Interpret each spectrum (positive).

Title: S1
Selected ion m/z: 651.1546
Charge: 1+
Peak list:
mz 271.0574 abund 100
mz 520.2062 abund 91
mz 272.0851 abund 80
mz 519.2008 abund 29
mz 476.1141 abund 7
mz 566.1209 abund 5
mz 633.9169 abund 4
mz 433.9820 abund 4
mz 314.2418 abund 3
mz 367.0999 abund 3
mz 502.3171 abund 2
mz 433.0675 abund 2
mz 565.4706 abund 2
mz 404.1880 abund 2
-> Composition C29H31O17+; not identified further. A better scan would help confirm this. RT 71.6 min. Energy setting: 35.

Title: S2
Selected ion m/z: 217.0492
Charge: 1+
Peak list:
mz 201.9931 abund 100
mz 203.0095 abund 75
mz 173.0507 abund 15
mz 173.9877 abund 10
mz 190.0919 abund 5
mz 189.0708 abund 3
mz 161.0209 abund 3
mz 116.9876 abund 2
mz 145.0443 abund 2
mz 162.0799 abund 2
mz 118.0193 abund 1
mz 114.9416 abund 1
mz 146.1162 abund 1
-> Composition C12H9O4+; not identified further. A better scan would help confirm this. Much of the strong signal is not assigned to this ion. RT 71.6 min. Energy setting: 35.

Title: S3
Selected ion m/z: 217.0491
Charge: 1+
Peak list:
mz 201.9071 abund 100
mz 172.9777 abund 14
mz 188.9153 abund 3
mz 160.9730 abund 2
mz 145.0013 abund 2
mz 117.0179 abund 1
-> Composition C12H9O4+; not identified further. A better scan would help confirm this. Much of the strong signal is not assigned to this ion. RT 71.8 min. Energy setting: 35.

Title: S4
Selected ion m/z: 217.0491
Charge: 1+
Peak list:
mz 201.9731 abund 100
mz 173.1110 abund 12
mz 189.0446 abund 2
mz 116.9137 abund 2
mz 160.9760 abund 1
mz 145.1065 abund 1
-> Composition C12H9O4+; not identified further. A better scan would help confirm this. Much of the strong signal is not assigned to this ion. RT 71.8 min. Energy setting: 35.

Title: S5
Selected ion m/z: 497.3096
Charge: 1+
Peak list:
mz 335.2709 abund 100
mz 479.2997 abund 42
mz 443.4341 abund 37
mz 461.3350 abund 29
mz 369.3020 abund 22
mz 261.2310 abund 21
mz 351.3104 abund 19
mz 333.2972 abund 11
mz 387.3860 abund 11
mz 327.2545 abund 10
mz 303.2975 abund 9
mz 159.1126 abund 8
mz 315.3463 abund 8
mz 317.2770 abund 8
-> Neutral losses: H2O to 479.2997. Formula: undetermined. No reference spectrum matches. RT 71.9 min. Energy setting: 35.

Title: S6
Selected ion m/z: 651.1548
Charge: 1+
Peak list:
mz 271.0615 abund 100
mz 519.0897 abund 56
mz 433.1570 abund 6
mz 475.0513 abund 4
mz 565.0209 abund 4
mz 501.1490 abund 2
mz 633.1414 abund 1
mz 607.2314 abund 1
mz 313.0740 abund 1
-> Tentative composition C29H31O17+. RT 71.9 min. Energy setting: 35.

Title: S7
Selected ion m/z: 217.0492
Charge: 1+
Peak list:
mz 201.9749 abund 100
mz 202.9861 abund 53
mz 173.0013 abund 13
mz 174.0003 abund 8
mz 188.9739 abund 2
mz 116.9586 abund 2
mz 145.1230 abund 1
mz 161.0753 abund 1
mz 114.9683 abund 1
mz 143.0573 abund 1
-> Composition C12H9O4+; not identified further. A better scan would help confirm this. Much of the strong signal is not assigned to this ion. RT 71.9 min. Energy setting: 35.

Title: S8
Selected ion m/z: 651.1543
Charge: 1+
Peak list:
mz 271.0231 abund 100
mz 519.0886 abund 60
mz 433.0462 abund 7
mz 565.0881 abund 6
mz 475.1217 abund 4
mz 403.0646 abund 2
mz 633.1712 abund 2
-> Composition C29H31O17+; not identified further. A better scan would help confirm this. Confidence 0.98. RT 72.0 min. Energy setting: 35.
Peak formulas, by exact mass: m/z 433.0462 C12H17O17+

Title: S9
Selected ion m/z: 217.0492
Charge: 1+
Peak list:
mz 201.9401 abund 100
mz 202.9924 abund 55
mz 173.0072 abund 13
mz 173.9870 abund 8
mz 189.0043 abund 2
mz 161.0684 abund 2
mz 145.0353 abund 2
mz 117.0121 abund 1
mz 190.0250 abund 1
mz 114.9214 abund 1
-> Composition C12H9O4+; not identified further. A better scan would help confirm this. Much of the strong signal is not assigned to this ion. RT 72.0 min. Energy setting: 35.

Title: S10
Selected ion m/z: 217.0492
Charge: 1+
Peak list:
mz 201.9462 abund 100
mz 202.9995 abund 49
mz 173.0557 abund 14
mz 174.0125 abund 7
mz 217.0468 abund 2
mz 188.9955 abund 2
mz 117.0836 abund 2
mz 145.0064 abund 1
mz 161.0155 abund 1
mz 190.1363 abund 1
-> Composition C12H9O4+; not identified further. A better scan would help confirm this. Much of the strong signal is not assigned to this ion. RT 72.0 min. Energy setting: 35.

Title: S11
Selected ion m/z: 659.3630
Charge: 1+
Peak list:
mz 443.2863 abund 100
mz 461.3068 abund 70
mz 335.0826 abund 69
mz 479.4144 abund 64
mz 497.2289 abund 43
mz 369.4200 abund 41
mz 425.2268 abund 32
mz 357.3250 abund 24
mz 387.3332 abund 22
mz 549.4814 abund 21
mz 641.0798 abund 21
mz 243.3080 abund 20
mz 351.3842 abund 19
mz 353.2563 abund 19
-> Tentative composition C33H55O13+. A better scan would help confirm this. Much of the strong signal is not assigned to this ion. RT 72.2 min. Energy setting: 35.

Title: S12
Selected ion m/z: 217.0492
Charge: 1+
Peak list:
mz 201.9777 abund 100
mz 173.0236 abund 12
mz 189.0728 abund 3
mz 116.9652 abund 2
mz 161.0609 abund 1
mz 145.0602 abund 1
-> Composition C12H9O4+; not identified further. A better scan would help confirm this. Much of the strong signal is not assigned to this ion. RT 72.2 min. Energy setting: 35.

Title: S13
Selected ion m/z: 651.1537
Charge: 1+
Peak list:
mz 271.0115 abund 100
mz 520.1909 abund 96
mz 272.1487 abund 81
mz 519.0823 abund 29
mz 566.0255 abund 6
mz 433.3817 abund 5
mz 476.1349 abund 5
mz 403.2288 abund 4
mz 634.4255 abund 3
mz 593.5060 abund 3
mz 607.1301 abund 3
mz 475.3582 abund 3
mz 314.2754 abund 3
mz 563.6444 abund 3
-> Composition C29H31O17+; not identified further. A better scan would help confirm this. Much of the strong signal is not assigned to this ion. RT 72.2 min. Energy setting: 35.

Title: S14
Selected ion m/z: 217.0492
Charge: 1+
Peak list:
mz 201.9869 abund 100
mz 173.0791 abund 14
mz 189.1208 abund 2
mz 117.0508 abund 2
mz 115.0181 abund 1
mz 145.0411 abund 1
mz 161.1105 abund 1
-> Composition C12H9O4+; not identified further. A better scan would help confirm this. Much of the strong signal is not assigned to this ion. RT 72.3 min. Energy setting: 35.

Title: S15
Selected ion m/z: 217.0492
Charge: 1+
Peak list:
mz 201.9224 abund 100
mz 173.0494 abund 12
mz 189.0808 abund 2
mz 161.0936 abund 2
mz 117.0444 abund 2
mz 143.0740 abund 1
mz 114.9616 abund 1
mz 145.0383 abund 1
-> Composition C12H9O4+; not identified further. A better scan would help confirm this. Much of the strong signal is not assigned to this ion. RT 72.3 min. Energy setting: 35.

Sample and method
Listed for the study as a whole: Petroselinum crispum, blank sample
Instrument: LTQ-FT (Thermo Fisher Scientific)
Sample metadata: tissue: shoot; cultivar: Paramount; treatment: greenhouse grown, 34S labeled
Dataset: LC-MS analysis of parsley
